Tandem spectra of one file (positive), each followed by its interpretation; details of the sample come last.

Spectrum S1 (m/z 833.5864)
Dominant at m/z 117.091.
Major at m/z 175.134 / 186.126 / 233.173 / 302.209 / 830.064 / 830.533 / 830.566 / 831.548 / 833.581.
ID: Small ions: 117.091 C6H13O2+. No formula scored well. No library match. Eluted at 520 s.

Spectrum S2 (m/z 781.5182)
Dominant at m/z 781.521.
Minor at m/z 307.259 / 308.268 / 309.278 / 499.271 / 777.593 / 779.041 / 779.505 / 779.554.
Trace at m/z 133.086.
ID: Small ions: 133.086 C6H13O3+. No formula scored well. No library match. Eluted at 532 s.

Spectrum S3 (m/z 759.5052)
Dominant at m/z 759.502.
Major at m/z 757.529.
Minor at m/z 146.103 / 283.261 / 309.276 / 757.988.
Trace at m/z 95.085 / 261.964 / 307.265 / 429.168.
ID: Small ions: 95.085 C7H11+. No formula scored well. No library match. Eluted at 533 s.

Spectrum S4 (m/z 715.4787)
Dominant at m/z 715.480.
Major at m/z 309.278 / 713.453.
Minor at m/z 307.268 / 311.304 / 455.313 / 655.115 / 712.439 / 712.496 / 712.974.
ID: Tentative composition C42H67O9+. Eluted at 535 s.

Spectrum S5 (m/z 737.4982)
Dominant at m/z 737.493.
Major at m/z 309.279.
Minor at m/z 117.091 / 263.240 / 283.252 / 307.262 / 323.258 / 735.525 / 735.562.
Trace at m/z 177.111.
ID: No formula scored well. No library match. Eluted at 536 s.

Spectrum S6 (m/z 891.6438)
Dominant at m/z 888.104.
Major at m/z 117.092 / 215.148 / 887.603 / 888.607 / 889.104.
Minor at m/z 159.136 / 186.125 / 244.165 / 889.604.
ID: Tentative composition C54H87N2O8+. Some main peaks are unassigned, so the spectrum may be mixed. Eluted at 542 s.

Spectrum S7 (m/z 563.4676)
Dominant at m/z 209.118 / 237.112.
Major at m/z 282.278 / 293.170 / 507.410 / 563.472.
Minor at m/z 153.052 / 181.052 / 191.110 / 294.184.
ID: No formula scored well. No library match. Eluted at 588 s.

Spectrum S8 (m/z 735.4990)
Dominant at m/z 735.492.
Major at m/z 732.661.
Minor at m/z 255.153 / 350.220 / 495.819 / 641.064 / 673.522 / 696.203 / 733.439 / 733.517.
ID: Tentative composition C42H72O8P+. This ion alone may not settle the call. Eluted at 621 s.

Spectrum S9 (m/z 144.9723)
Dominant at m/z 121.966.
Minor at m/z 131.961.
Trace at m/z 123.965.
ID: Reads as inorganic or metal-containing ion. Confidence 0.80. Eluted at 629 s.
